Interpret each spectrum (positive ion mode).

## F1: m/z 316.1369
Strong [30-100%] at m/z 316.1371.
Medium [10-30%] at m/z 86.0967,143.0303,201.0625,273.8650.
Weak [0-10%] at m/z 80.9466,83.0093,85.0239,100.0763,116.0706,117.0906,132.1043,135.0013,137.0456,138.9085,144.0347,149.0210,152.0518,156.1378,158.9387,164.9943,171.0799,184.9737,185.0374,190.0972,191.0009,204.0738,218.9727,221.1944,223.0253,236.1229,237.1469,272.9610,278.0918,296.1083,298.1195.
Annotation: Best ion formula, uncertain: C12H23NNaO7+. This scan alone may not settle the call. Observed at 0.5 min.

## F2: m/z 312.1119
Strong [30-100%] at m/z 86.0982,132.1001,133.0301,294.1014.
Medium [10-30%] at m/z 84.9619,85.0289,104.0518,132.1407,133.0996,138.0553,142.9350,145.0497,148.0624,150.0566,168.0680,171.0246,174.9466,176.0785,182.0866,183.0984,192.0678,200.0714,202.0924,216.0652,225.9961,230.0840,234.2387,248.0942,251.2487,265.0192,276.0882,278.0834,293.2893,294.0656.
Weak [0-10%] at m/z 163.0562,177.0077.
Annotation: Best ion formula, uncertain: C11H22NO7S+. This scan alone may not settle the call. Observed at 0.5 min.

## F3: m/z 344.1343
Strong [30-100%] at m/z 182.0793,326.1222 [C15H20NO7+ (loss of H2O)],344.1358 [C15H22NO8+ (precursor)].
Medium [10-30%] at m/z 85.0278 [C4H5O2+],119.0489 [C8H7O+],163.0654,280.1147,308.1100,327.1282.
Weak [0-10%] at m/z 85.0998,95.0863 [C7H11+],136.0745,144.0649 [C6H10NO3+],147.0449 [C9H7O2+],153.0598,156.0684,160.0792,164.0612,164.9937,165.0537 [C9H9O3+],178.0830,179.0947,179.1165,183.0213,189.1033,194.0783,197.0617,214.0766,224.0987,258.1326 [C12H20NO5+ (loss of C3H2O3)],271.9851,285.2665,324.1146,327.9934,333.0354,341.9802.
Annotation: Best ion formula, uncertain: C15H22NO8+. (p = 0.55). Observed at 0.5 min.

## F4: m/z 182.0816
Strong [30-100%] at m/z 123.0446 [C7H7O2+ (loss of C2H5NO)],136.0758 [C8H10NO+ tyrosine immonium],165.0553 [C9H9O3+ (loss of NH3)],182.0826 [C9H12NO3+ (precursor)].
Medium [10-30%] at m/z 119.0491 [C8H7O+ (loss of CH5NO2)],159.9697,166.0584.
Weak [0-10%] at m/z 91.0528,92.0577,97.9701,99.9481,104.9520,107.9478,108.9607,113.9633,117.0566,122.0625,124.0507,127.0006,128.0233,130.9680,131.9754,137.0277,137.0810,138.0008,138.0819,141.9593,142.9585,147.0442 [C9H7O2+ (loss of H2O + NH3)],156.1385,159.9400,166.0065,171.0406,177.9804.
Annotation: [M+H]+ of C9H11NO3: Tyrosine, NC(Cc1ccc(O)cc1)C(=O)O. This scan alone may not settle the call. (p = 0.91). Observed at 0.5 min.
Structure candidates for C9H11NO3 [M+H]+, most likely first: Tyrosine, NC(Cc1ccc(O)cc1)C(=O)O (91%); none of these (9%)

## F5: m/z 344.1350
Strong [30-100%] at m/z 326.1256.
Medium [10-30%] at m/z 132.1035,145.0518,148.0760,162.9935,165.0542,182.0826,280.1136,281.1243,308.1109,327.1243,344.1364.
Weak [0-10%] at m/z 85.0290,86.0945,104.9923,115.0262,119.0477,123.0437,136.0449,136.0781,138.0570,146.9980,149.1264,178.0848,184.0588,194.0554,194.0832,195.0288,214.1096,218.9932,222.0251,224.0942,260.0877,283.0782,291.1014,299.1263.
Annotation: Ion formula C15H22NO8+; adduct and structure open. This scan alone may not settle the call. Observed at 0.5 min.

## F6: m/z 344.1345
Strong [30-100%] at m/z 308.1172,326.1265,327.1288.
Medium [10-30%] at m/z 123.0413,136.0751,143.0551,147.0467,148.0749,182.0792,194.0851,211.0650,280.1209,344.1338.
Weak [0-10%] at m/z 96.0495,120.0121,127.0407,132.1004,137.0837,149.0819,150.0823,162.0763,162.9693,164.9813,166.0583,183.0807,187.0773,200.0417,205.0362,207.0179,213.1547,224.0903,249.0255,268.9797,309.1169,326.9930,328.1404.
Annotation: Best ion formula, uncertain: C15H22NO8+. Observed at 0.5 min.

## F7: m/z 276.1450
Strong [30-100%] at m/z 230.1395 [C11H20NO4+ (loss of CH2O2)],276.1451 [C12H22NO6+ (precursor)].
Medium [10-30%] at m/z 132.1022 [C6H14NO2+],258.1328 [C12H20NO5+ (loss of H2O)].
Weak [0-10%] at m/z 83.0844,86.0954,88.0379,97.1029,112.0371,114.0556 [C5H8NO2+],127.0439,139.0580,142.0481,144.0974,147.0768,149.0273,161.0679,165.0574,168.1010 [C9H14NO2+],169.0725,184.9975,185.0388,200.0393,207.0179,207.0752,212.1324,213.1196,214.9843,218.2178,218.9852,219.8913,231.1436,248.1479,252.9802,257.0325,265.0193.
Annotation: Best ion formula, uncertain: C12H22NO6+. Class: Carboxylic acids and derivatives. (p = 0.80). Observed at 0.6 min.

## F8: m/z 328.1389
Strong [30-100%] at m/z 310.1288 [C15H20NO6+ (loss of H2O)].
Medium [10-30%] at m/z 120.0802 [C8H10N+],132.0800 [C9H10N+],166.0854 [C9H12NO2+],264.1234 [C14H18NO4+ (loss of CH2O2 + H2O)],292.1195 [C15H18NO5+ (loss of 2 H2O)],311.1314.
Weak [0-10%] at m/z 85.0284,91.0546,97.0270,116.9664,132.0995,134.0904,143.0625,145.0614,148.0786,149.0275,149.0757,150.9709,155.0874,161.0669,161.1338,178.0872,184.0731,186.0978,204.1028,208.9701,243.0726,246.1371,247.1044,265.1324,269.2522,270.0174,282.1221,309.8646,328.1435.
Annotation: Ion formula C15H22NO7+; adduct and structure open. This scan alone may not settle the call. (p = 0.96). Observed at 0.7 min.

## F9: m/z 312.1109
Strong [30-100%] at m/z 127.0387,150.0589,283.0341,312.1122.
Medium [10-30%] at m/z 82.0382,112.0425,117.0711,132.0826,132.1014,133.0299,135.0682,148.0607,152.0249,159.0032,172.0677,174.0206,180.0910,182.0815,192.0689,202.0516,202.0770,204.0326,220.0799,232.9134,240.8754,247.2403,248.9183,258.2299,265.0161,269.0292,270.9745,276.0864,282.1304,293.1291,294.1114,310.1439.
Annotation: Best ion formula, uncertain: C11H22NO7S+. Observed at 0.7 min.

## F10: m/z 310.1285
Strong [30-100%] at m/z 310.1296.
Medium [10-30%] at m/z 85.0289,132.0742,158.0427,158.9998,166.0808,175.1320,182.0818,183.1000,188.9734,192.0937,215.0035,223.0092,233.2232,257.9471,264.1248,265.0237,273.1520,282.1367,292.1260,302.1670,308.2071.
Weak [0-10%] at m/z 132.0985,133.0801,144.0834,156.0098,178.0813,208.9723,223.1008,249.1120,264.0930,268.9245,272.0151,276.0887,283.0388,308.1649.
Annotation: Best ion formula, uncertain: C15H20NO6+. This ion alone may not settle the call. Observed at 0.8 min.

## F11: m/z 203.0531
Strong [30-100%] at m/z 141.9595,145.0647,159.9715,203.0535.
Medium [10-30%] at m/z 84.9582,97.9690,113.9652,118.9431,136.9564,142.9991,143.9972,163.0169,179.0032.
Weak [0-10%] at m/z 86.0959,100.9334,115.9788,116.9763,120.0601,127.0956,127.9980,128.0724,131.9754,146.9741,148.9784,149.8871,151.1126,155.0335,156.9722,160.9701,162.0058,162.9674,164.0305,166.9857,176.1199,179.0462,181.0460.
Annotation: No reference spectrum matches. No confident formula. Observed at 0.8 min.

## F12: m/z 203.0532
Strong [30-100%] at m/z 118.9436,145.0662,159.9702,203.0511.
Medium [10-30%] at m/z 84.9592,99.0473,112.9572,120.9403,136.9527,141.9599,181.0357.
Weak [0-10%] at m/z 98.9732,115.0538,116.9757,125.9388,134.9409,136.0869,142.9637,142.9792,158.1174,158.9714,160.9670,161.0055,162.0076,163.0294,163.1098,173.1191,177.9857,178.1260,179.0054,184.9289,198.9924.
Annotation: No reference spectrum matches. No confident formula. Precursor loses C3H6 to 161.0055. By mass alone: 115.0538 C9H7+. Observed at 0.8 min.

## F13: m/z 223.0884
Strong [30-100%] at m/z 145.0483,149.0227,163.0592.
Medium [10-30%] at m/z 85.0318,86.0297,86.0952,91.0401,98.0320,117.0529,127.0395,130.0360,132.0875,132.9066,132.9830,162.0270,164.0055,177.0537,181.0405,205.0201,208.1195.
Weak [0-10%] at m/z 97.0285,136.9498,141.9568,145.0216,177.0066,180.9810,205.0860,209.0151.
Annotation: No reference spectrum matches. No confident formula. Precursor loses C3H6 to 181.0405. Observed at 0.9 min.

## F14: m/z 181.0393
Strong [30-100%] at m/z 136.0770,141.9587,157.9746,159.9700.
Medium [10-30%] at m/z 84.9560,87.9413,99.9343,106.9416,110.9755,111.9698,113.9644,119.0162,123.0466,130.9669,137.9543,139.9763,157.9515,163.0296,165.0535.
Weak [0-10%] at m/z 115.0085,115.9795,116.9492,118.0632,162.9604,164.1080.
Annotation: Reads as inorganic or metal-containing ion. (p = 0.65). Observed at 1.0 min.

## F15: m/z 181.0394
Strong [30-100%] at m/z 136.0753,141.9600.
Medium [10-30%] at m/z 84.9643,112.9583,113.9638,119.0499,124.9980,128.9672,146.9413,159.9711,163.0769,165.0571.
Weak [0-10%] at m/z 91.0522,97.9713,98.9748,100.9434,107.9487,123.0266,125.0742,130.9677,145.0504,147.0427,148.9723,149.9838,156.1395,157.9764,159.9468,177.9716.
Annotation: Reads as inorganic or metal-containing ion. (p = 0.65). Observed at 1.0 min.

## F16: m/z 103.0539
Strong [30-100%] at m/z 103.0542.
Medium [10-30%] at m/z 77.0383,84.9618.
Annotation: Best ion formula, uncertain: C8H7+. This scan alone may not settle the call. Observed at 1.1 min.

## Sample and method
Species: Homo sapiens
Mass spectrometer: maXis 4G
Preparation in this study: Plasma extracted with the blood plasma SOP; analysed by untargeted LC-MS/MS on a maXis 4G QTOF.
Material: blood plasma
Clinical group: liver cirrhosis
Study: Nobel twin study blood plasma
